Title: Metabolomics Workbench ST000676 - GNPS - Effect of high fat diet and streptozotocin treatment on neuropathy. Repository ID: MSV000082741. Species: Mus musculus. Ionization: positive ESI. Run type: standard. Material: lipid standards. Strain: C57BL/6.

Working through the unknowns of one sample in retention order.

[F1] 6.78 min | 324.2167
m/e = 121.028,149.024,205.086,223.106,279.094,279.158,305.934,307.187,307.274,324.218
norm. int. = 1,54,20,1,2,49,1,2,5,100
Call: Neutral losses: C2H7N to 279.158. Tentative formulas, best first: C18H30NO4+, score 0.80. Under C18H30NO4+: assigned ions: 279.158 C16H23O4+, 149.024 C8H5O3+. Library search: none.

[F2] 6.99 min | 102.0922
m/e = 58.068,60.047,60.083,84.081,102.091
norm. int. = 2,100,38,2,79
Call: Ion formula probably C5H12NO+.

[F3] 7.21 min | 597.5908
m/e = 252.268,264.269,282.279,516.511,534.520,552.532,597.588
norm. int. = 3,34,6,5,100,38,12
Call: Probably Cer 37:1;O2, C37H73NO3, as [M+NH4]+.
Assigned peaks: 264.269: C18H34N+; 282.279: C18H36NO+; 516.511: C35H66NO+ (C2H11NO2 lost); 534.520: C35H68NO2+ (C2H9NO lost); 552.532: C35H70NO3+ (C2H7N lost); 597.588: C37H77N2O3+ precursor

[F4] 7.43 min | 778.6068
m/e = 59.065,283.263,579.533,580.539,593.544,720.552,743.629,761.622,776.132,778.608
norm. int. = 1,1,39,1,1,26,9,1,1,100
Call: Ion formula C44H86NNaO6P+; adduct and structure open. Another ion of the same compound would help confirm this.

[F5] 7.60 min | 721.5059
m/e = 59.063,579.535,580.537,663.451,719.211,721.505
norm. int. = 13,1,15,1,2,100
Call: Ion formula probably C44H70N2O4P+. Another ion of the same compound would help confirm this.

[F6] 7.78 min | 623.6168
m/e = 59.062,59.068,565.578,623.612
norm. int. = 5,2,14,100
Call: A weak lead: Cer 40:1;O2, C40H79NO3, [M+H]+. The selected precursor is its M+1 isotope peak.

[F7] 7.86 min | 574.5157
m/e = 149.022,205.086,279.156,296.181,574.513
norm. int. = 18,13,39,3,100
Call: Ion formula C35H69NNaO3+; adduct and structure open. Another ion of the same compound would help confirm this.

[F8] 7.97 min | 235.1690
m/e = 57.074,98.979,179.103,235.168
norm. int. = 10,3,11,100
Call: Ion formula probably C15H23O2+.

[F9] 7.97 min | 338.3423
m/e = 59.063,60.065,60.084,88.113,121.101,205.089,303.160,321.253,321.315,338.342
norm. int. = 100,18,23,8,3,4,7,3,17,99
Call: Ion formula probably C22H44NO+. This spectrum alone may not be enough to confirm it.

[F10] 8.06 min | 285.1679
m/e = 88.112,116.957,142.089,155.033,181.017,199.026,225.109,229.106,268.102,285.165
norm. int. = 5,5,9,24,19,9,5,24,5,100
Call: Neutral losses: C4H8 to 229.106. Small ions: 88.112 C5H14N+. No confident formula. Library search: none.

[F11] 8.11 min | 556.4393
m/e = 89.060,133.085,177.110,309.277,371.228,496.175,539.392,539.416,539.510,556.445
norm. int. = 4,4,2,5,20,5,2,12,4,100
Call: Neutral losses: NH3 to 539.416. Small ions: 89.060 C4H9O2+. Commonly read as 89.060 (polyethylene glycol unit), though other structures fit. No confident formula. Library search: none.

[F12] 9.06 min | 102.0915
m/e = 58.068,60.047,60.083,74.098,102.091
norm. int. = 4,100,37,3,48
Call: Ion formula probably C5H12NO+.

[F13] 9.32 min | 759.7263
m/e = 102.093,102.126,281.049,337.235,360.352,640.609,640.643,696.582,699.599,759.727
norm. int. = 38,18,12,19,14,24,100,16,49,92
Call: Small ions: 102.126 C6H16N+, 102.093 C5H12NO+. No confident formula. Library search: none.

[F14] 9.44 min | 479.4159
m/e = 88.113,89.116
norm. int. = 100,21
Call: Small ions: 88.113 C5H14N+. Tentative formulas, best first: C29H55N2O3+, score 0.12. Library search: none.

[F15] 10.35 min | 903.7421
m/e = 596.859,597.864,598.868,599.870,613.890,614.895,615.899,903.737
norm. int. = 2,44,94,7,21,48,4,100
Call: Ion formula probably C57H100NaO6+.

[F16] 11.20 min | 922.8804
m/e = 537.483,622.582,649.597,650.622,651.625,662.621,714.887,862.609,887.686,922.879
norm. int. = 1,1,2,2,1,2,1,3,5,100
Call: Ion formula C58H116NO6+; adduct and structure open.

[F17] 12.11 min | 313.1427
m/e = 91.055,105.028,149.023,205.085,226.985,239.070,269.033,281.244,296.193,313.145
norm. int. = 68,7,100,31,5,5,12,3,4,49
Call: [M+H]+ of C19H20O4; probably Benzyl butyl phthalate, CCCCOC(=O)c1ccccc1C(=O)OCc1ccccc1 or a near isomer.
Chance of each structure for C19H20O4 [M+H]+: Benzyl butyl phthalate, CCCCOC(=O)c1ccccc1C(=O)OCc1ccccc1, p=44%; not listed, p=56%
Assigned peaks: 91.055: C7H7+; 149.023: C8H5O3+; 205.085: C12H13O3+; 239.070: C15H11O3+ (C4H10O lost); 313.145: C19H21O4+ precursor
